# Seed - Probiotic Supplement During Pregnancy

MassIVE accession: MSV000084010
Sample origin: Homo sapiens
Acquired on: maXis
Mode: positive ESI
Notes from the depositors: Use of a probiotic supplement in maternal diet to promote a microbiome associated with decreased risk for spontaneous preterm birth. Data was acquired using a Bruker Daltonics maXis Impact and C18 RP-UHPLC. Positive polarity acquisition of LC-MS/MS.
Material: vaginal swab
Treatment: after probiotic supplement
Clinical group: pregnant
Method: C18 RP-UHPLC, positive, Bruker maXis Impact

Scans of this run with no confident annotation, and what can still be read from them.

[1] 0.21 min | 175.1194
70.0656 100 C4H8N+
71.0498 4 C4H7O+
71.0685 7
112.0857 6 C5H10N3+ loss of CH5NO2
116.0709 13 C5H10NO2+ loss of CH5N3
130.0973 29 C5H12N3O+ loss of CH3NO
158.0907 10
What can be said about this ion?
Likely Arginine, NC(N)=NCCCC(N)C(=O)O (C6H14N4O2, [M+H]+). (p = 0.85).
Chance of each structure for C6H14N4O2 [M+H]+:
Arginine, NC(N)=NCCCC(N)C(=O)O: 0.85
none of these: 0.15

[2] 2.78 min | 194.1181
84.9595 5
91.0536 9 C7H7+
103.0541 41 C8H7+ loss of C3H9NO2
104.0603 6
105.0439 7
107.0497 13 C7H7O+ loss of C4H9NO
120.0809 100 C8H10N+ loss of C3H6O2
121.0845 14
135.0443 21 C8H7O2+ loss of C3H9N
Best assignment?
Tentatively Ethyl L-phenylalanate, CCOC(=O)C(N)Cc1ccccc1 (C11H15NO2, [M+H]+). (p = 0.63).
Chance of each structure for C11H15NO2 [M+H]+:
Ethyl L-phenylalanate, CCOC(=O)C(N)Cc1ccccc1: 0.63
none of these: 0.37

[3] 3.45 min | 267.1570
249.1469 11 C13H22NaO3+ loss of H2O
250.1482 2
265.1438 3
267.1563 100 precursor
Which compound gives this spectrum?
Tentatively Brassylic acid, O=C(O)CCCCCCCCCCCC(=O)O or a related isomer (C13H24O4, [M+Na]+). (p = 0.54).
Chance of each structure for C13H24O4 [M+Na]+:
Brassylic acid, O=C(O)CCCCCCCCCCCC(=O)O: 0.41
7-Megastigmene-3,5,6,9-tetraol, CC(O)C=CC1(O)C(C)(C)CC(O)CC1(C)O: 0.03
none of these: 0.56

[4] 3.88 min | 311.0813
92.0499 16 C6H6N+
108.0446 33 C6H6NO+
127.0501 4
141.0533 3
154.0612 10 C6H8N3O2+
155.0685 6
156.0115 39 C6H6NO2S+
156.0771 100 C6H10N3O2+
157.0799 7
173.0580 9
218.0231 10 C6H8N3O4S+ loss of C6H7N
230.0801 5
245.1037 13 C12H13N4O2+ loss of H2O2S
311.0807 23 precursor
What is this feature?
Likely Sulfadimethoxine, COc1cc(NS(=O)(=O)c2ccc(N)cc2)nc(OC)n1 (C12H14N4O4S, [M+H]+). (p = 0.79).
Chance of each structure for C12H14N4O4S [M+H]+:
Sulfadimethoxine, COc1cc(NS(=O)(=O)c2ccc(N)cc2)nc(OC)n1: 0.79
sulphamoprine, COc1cc(OC)nc(NS(=O)(=O)c2ccc(N)cc2)n1: 0.09
Sulfadoxine, COc1ncnc(NS(=O)(=O)c2ccc(N)cc2)c1OC: 0.05
none of these: 0.07

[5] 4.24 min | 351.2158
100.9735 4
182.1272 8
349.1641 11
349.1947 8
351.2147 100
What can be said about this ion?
Best ion formula, uncertain: C18H32NaO5+. This scan alone may not settle the call.

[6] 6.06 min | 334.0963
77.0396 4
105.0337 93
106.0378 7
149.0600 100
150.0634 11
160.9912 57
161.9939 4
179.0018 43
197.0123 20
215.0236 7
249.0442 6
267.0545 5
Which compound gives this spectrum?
Unassigned.

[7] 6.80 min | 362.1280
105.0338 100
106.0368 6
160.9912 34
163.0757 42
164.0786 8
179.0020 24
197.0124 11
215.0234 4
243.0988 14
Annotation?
Unknown.

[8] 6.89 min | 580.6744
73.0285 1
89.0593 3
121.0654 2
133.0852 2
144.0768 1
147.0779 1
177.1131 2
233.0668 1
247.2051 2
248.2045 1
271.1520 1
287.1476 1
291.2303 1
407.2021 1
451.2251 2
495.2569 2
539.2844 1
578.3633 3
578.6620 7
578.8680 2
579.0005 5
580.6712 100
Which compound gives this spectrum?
Small ions: 89.0593 C4H9O2+, 73.0285 C3H5O2+.

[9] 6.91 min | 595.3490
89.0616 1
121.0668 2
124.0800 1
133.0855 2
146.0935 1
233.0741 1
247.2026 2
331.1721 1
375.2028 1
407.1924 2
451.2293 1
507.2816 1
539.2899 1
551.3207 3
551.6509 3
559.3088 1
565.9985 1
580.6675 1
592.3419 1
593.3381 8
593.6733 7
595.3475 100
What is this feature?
Losses from the precursor: C4H8 to 539.2899. Small ions: 89.0616 C4H9O2+.

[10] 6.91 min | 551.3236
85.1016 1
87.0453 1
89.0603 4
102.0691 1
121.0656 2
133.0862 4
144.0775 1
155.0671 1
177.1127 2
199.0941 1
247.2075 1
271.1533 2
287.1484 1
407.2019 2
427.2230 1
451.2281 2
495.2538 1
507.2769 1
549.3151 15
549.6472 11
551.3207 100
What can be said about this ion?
Small ions: 89.0603 C4H9O2+, 87.0453 C4H7O2+, 85.1016 C6H13+.

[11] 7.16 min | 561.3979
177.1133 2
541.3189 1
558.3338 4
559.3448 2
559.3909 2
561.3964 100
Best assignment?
Best ion formula, uncertain: C28H58NaO9+. This scan alone may not settle the call.

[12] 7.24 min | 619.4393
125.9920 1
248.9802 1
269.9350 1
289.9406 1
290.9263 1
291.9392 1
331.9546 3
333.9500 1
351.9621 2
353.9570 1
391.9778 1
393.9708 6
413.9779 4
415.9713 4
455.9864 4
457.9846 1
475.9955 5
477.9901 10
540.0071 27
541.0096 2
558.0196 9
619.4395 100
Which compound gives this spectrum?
Best ion formula, uncertain: C31H64NaO10+. Another ion of the same compound would help confirm this.

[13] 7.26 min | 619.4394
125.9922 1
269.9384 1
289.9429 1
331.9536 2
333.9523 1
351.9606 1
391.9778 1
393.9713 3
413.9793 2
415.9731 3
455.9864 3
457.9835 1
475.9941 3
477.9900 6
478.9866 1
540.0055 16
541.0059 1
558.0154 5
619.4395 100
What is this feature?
Best ion formula, uncertain: C31H64NaO10+. Another ion of the same compound would help confirm this.

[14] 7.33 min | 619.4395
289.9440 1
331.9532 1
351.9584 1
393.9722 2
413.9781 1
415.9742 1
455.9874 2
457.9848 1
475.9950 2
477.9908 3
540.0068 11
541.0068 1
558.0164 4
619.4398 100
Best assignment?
Composition C31H64NaO10+; not identified further. Another ion of the same compound would help confirm this.

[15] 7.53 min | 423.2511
134.9843 26 C3H4O4P+
152.9950 21 C3H6O5P+
162.9794 40 C4H4O5P+
180.9898 100 C4H6O6P+
181.9929 4
199.0003 4
237.0522 4
Annotation?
Tentatively dibutyl 2-dibutoxyphosphorylbutanedioate, CCCCOC(=O)CC(C(=O)OCCCC)P(=O)(OCCCC)OCCCC (C20H39O7P, [M+H]+). (p = 0.64).
Chance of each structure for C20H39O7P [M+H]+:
dibutyl 2-dibutoxyphosphorylbutanedioate, CCCCOC(=O)CC(C(=O)OCCCC)P(=O)(OCCCC)OCCCC: 0.64
none of these: 0.36

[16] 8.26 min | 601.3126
159.0166 3 C4H9NaO3P+
179.0689 19
180.0730 2
213.0279 3 C7H11NaO4P+
241.0249 2
259.0349 23
315.0984 48
316.1015 9
369.1045 3 C15H23NaO7P+
415.1124 2 C16H25NaO9P+
443.1801 4 C19H33NaO8P+
453.1665 3
471.1757 12 C20H33NaO9P+
472.1802 4
499.2448 16
500.2459 5
501.2616 6
527.2388 24 C24H41NaO9P+ loss of C4H10O
528.2444 5
545.2495 19 C24H43NaO10P+ loss of C4H8
546.2542 4
601.3117 100 precursor
Identity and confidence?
C28H51NaO10P+; most likely C28H51O10P as [M+Na]+. No structure assigned. This scan alone may not settle the call. (p = 0.79)

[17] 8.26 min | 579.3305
152.9955 5 C3H6O5P+
162.9803 9 C4H4O5P+
180.9896 68 C4H6O6P+
191.0126 3
216.9905 17 C7H6O6P+
219.0065 6
235.0001 30 C7H8O7P+
237.0515 11 C8H14O6P+
244.9852 24 C8H6O7P+
245.9894 3
262.9962 100
263.9983 6
275.0696 3
291.0617 3
293.1128 4
319.0588 14
375.1228 4
393.1350 8 C16H26O9P+
449.1924 7 C20H34O9P+
Annotation?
C28H52O10P+; most likely C28H51O10P as [M+H]+. No structure assigned. This scan alone may not settle the call. (p = 0.80).
Chance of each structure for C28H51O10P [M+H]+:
CCCCOC(=O)CC(C(=O)OCCCC)P(=O)(OCCCC)C(CC(=O)OCCCC)C(=O)OCCCC (in silico): 0.13
none of these: 0.87

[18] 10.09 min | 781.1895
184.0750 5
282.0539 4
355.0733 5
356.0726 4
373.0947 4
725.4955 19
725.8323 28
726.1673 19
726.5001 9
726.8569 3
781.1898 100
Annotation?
Likely siloxane background ion. This scan alone may not settle the call. (p = 0.92)

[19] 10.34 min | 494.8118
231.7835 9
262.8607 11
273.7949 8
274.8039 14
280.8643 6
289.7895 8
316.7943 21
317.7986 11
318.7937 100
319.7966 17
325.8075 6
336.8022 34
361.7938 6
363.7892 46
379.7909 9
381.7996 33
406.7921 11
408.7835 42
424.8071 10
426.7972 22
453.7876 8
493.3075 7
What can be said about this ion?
Likely inorganic or metal-containing ion. (p = 0.80)

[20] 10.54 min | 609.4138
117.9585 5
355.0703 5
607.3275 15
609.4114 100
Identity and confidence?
Likely siloxane background ion. This scan alone may not settle the call. (p = 0.93)

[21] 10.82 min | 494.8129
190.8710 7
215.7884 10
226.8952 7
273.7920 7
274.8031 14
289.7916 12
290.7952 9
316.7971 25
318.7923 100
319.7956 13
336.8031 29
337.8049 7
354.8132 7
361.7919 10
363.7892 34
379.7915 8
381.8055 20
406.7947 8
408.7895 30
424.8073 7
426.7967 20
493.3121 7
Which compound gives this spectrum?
Likely inorganic or metal-containing ion. (p = 0.80)

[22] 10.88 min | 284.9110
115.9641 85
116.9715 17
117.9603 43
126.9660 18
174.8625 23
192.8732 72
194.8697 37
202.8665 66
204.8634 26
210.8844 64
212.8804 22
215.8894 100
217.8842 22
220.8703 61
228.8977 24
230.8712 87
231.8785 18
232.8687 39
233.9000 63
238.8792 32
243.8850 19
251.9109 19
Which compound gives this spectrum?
Likely inorganic or metal-containing ion. (p = 0.80)
